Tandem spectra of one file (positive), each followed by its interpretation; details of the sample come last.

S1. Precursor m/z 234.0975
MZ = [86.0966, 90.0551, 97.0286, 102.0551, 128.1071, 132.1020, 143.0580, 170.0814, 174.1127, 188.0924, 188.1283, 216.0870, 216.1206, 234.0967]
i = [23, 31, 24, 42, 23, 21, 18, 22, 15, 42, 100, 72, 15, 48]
assignment = ["C5H12N+", "C3H8NO2+", "C5H5O2+", "C4H8NO2+", "C7H14NO+", "C6H14NO2+", "", "C8H12NO3+", "", "C8H14NO4+", "", "C9H14NO5+", "", "C9H16NO6+ precursor"]
-> The ion is C9H16NO6+. Class: Carboxylic acids and derivatives. Observed at 23 s.

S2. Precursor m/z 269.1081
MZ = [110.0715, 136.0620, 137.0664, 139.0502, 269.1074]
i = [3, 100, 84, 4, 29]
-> Precursor loses C5H8O4 to 137.0664. Observed at 23 s.

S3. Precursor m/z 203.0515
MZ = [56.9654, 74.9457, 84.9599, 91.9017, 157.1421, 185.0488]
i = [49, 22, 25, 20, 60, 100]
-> Likely calcium adduct ion: CaC8H16OCl+. Observed at 106 s.

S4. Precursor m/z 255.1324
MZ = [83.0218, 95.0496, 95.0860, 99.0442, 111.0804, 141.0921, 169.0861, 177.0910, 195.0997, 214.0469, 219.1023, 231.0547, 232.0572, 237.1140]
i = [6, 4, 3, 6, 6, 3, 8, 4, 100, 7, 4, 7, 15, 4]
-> Fragments with one fitting formula: 111.0804 C7H11O+, 99.0442 C5H7O2+. Observed at 148 s.

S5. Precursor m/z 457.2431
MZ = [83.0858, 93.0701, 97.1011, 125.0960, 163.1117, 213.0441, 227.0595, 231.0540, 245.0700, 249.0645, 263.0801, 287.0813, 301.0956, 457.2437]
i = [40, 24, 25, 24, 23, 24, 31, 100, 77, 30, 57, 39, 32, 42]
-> Fragments with one fitting formula: 163.1117 C11H15O+, 125.0960 C8H13O+, 97.1011 C7H13+, 93.0701 C7H9+, 83.0858 C6H11+. Observed at 225 s.

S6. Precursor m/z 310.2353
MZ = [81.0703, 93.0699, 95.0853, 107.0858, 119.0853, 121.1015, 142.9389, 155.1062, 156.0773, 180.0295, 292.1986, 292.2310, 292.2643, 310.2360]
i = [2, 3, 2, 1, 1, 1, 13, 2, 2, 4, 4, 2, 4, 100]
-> The ion is C16H33NNaO3+. This ion alone may not settle the call. Observed at 285 s.

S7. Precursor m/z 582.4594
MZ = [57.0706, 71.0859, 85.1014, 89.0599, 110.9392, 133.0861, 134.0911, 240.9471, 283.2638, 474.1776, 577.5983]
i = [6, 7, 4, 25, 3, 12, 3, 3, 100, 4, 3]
assignment = ["C4H9+", "C5H11+", "C6H13+", "C4H9O2+", "", "C6H13O3+", "", "", "C18H35O2+", "", ""]
-> Likely CCCCCCCCCCCCCCCC(=O)OCCOCCOCCOCCOCCOCCOCCO or a close isomer (C30H60O9, [M+NH4]+). Class: Fatty Acyls. Observed at 400 s.
Chance of each structure for C30H60O9 [M+NH4]+: CCCCCCCCCCCCCCCC(=O)OCCOCCOCCOCCOCCOCCOCCO (71%); none of these (29%)

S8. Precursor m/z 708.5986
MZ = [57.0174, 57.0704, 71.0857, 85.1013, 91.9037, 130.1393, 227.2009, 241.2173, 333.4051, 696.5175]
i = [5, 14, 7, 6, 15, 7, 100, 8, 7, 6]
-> Fragments with one fitting formula: 85.1013 C6H13+, 71.0857 C5H11+, 57.0704 C4H9+. Tentative formulas, best first: C39H82NO9+ 0.32. Observed at 470 s.

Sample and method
Organism: Homo sapiens
MS platform: Q Exactive
Preparation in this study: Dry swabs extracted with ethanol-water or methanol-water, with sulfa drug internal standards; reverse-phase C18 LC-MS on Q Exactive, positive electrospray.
Clinical group: Staphylococcus aureus device infection
Time: day 24
Treatment: bacteriophage therapy with antibiotics
Material: skin swab
Extract: ethanol-water (1:1)
Method: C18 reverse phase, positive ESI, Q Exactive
Title: Bacteriophage
Keywords: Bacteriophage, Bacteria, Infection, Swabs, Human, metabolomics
